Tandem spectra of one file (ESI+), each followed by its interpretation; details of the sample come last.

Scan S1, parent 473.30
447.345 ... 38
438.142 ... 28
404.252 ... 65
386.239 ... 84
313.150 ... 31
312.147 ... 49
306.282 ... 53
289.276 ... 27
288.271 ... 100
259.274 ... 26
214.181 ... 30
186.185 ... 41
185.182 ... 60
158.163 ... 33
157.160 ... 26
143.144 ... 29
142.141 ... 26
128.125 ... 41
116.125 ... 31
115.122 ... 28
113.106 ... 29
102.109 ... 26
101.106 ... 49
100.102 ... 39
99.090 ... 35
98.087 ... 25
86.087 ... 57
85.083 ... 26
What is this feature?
No confident formula. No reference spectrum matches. Observed at 4.3 min.

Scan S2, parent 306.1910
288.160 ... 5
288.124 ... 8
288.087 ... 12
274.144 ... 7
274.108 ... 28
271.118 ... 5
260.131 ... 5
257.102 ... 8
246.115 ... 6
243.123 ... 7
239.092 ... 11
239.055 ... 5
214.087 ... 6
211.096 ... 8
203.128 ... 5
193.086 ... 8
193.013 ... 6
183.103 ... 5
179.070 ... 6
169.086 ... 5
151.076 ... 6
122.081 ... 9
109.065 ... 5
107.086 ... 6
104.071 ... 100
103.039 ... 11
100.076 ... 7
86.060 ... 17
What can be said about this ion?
Fragments with one fitting formula: 122.081 C4H12NO3+, 104.071 C4H10NO2+, 103.039 C4H7O3+, 100.076 C5H10NO+, 86.060 C4H8NO+. No confident formula. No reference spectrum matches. Observed at 4.9 min.

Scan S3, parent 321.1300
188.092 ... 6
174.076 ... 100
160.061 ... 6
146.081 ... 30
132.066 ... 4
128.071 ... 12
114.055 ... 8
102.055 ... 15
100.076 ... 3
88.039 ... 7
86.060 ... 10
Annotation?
Fragments with one fitting formula: 174.076 C7H12NO4+, 160.061 C6H10NO4+, 146.081 C6H12NO3+, 128.071 C6H10NO2+, 114.055 C5H8NO2+, 102.055 C4H8NO2+, 88.039 C3H6NO2+, 86.060 C4H8NO+. No confident formula. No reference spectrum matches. Observed at 0.7 min.

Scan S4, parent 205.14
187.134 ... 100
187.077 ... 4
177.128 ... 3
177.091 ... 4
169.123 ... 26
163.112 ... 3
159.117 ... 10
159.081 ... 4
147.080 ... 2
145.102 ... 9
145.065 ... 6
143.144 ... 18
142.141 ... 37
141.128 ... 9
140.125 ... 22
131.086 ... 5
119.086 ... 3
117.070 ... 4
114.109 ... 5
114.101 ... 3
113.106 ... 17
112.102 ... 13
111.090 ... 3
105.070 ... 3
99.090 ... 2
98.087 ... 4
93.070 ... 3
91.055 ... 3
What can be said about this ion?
No confident formula. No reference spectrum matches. Observed at 4.9 min.

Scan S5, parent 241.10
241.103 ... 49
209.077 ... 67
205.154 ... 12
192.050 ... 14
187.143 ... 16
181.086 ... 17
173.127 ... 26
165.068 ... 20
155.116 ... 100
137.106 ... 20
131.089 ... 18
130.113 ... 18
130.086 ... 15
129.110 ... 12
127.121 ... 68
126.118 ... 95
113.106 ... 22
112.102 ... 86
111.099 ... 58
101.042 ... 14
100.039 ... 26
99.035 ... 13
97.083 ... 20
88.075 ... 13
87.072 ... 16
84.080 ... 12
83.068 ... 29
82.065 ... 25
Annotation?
No confident formula. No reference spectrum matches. Observed at 4.3 min.

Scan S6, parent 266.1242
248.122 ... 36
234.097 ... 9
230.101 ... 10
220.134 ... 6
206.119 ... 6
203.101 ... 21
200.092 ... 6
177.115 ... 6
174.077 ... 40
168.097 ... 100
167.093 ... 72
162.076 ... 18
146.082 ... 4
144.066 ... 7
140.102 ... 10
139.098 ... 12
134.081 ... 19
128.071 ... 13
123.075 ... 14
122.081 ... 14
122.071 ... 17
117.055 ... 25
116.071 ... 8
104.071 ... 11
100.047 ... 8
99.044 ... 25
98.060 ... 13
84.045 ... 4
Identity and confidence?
Fragments with one fitting formula: 174.077 C7H12NO4+, 167.093 C7H11N4O+, 162.076 C6H12NO4+, 134.081 C5H12NO3+, 122.081 C4H12NO3+, 122.071 C6H8N3+, 117.055 C5H9O3+, 99.044 C5H7O2+. No confident formula. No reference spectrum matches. Observed at 0.6 min.

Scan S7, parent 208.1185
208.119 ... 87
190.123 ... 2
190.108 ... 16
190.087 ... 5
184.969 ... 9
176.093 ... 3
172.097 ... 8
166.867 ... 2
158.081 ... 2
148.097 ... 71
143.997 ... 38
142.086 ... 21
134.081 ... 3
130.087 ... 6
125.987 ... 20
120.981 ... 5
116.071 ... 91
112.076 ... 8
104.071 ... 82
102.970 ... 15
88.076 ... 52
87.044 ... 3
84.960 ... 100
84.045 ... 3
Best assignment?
Fragments with one fitting formula: 148.097 C6H14NO3+, 142.086 C7H12NO2+, 130.087 C6H12NO2+, 116.071 C5H10NO2+, 104.071 C4H10NO2+, 88.076 C4H10NO+. No confident formula. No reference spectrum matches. Observed at 0.8 min.

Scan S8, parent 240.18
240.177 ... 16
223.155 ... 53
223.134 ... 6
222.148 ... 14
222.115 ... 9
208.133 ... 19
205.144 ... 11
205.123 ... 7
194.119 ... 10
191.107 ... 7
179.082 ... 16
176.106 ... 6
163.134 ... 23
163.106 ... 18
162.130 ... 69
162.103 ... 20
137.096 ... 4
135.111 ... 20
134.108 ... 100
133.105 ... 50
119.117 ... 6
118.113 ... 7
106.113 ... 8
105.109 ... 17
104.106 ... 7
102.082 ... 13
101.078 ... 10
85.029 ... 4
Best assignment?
No confident formula. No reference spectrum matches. Observed at 5.9 min.

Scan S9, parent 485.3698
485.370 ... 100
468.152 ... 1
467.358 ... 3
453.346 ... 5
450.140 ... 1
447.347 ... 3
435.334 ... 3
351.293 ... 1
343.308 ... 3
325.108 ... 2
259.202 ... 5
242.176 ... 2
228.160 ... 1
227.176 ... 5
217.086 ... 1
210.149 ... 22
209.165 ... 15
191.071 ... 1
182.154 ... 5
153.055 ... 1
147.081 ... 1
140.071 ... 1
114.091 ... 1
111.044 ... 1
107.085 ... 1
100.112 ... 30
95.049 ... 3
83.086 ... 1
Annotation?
Fragments with one fitting formula: 100.112 C6H14N+, 95.049 C6H7O+. No confident formula. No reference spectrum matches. Observed at 4.6 min.

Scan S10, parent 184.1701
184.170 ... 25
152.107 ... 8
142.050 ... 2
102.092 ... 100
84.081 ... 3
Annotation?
Fragments with one fitting formula: 102.092 C5H12NO+. No confident formula. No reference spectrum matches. Observed at 0.7 min.

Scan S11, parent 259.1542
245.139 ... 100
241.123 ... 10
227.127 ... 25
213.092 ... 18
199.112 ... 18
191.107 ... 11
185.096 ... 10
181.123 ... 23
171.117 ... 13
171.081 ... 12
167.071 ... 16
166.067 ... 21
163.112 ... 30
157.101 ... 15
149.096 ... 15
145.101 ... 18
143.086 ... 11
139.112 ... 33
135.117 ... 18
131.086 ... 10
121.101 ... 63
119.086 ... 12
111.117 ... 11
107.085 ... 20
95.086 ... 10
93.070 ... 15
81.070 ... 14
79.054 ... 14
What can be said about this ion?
Fragments with one fitting formula: 139.112 C9H15O+, 135.117 C10H15+, 121.101 C9H13+, 111.117 C8H15+, 107.085 C8H11+, 93.070 C7H9+, 81.070 C6H9+, 79.054 C6H7+. No confident formula. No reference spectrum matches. Observed at 7.2 min.

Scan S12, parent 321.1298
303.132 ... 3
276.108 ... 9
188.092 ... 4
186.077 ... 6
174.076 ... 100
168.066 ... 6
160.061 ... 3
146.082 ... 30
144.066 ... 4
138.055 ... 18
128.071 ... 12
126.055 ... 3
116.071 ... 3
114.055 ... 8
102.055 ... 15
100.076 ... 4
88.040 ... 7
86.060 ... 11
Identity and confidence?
Fragments with one fitting formula: 174.076 C7H12NO4+, 146.082 C6H12NO3+, 138.055 C7H8NO2+, 128.071 C6H10NO2+, 114.055 C5H8NO2+, 102.055 C4H8NO2+, 88.040 C3H6NO2+, 86.060 C4H8NO+. No confident formula. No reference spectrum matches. Observed at 1.3 min.

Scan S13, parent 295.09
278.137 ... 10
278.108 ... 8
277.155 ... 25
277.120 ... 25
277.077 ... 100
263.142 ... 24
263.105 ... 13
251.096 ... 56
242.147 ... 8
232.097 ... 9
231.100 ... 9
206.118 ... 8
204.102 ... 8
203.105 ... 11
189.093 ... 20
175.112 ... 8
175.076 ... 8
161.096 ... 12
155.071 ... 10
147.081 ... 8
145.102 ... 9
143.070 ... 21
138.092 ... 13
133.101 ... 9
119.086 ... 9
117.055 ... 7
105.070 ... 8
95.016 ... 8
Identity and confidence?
Fragments with one fitting formula: 155.071 C8H11O3+, 143.070 C7H11O3+, 138.092 C8H12NO+, 117.055 C5H9O3+, 105.070 C8H9+. No confident formula. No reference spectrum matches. Observed at 3.6 min.

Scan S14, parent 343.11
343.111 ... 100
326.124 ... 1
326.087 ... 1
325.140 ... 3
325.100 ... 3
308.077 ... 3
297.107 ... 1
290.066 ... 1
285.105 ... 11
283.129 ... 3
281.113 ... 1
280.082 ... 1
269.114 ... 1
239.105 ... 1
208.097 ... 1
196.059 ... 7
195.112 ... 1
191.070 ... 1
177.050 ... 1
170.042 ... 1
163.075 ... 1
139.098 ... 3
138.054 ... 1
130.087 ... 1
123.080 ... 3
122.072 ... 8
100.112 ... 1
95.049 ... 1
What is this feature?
Fragments with one fitting formula: 139.098 C6H11N4+, 130.087 C6H12NO2+, 122.072 C6H8N3+, 100.112 C6H14N+. No confident formula. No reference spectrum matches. Observed at 1.2 min.

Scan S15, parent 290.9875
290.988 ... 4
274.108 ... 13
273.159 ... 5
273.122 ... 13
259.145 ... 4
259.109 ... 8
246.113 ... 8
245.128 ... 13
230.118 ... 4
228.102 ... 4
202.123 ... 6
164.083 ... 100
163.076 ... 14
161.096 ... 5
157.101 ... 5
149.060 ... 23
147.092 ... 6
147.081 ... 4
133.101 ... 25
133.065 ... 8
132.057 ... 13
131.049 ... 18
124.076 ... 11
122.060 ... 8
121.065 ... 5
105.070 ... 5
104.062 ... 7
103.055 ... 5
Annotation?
No confident formula. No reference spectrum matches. Observed at 3.8 min.

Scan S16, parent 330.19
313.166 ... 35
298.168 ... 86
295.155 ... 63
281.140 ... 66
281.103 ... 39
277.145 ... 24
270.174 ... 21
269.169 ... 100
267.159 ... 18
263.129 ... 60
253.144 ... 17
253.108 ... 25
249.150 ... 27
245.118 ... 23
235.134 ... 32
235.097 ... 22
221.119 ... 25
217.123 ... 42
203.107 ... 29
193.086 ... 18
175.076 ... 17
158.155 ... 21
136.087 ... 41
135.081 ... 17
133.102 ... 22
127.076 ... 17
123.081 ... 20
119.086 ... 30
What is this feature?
Fragments with one fitting formula: 136.087 C7H10N3+, 135.081 C9H11O+, 133.102 C10H13+, 127.076 C7H11O2+, 119.086 C9H11+. No confident formula. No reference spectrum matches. Observed at 7.0 min.

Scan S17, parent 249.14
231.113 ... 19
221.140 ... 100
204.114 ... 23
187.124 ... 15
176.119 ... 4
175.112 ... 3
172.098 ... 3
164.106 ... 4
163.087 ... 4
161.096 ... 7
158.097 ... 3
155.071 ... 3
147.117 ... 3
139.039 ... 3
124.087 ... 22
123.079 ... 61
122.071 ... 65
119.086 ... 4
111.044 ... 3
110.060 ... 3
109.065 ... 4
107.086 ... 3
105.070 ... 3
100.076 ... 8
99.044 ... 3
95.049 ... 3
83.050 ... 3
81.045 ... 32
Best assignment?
Fragments with one fitting formula: 100.076 C5H10NO+. No confident formula. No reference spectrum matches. Observed at 1.6 min.

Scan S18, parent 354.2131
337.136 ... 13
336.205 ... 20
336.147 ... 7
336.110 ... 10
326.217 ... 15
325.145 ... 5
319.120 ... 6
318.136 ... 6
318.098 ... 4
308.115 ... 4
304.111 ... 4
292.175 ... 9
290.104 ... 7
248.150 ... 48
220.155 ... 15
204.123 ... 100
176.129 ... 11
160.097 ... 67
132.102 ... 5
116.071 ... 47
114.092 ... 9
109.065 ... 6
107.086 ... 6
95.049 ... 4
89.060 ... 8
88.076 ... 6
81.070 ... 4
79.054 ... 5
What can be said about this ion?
Fragments with one fitting formula: 160.097 C7H14NO3+, 116.071 C5H10NO2+, 114.092 C6H12NO+, 109.065 C7H9O+, 107.086 C8H11+, 89.060 C4H9O2+, 88.076 C4H10NO+. No confident formula. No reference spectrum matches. Observed at 3.1 min.

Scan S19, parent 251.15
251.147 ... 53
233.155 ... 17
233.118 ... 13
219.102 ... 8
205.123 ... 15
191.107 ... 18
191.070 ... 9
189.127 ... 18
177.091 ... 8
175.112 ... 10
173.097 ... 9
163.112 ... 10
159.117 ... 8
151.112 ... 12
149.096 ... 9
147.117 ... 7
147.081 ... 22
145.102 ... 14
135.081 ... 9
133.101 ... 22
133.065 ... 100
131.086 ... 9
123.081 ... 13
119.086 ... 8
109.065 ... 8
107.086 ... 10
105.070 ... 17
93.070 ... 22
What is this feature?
Fragments with one fitting formula: 159.117 C12H15+, 119.086 C9H11+, 107.086 C8H11+. No confident formula. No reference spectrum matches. Observed at 6.3 min.

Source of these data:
Source given for the study: environmental samples
Instrument: Q Exactive
Preparation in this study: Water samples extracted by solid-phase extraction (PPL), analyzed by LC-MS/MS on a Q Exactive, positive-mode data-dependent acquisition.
Setting: coral reef, Moorea
Extract: solid-phase extraction (PPL)
Material: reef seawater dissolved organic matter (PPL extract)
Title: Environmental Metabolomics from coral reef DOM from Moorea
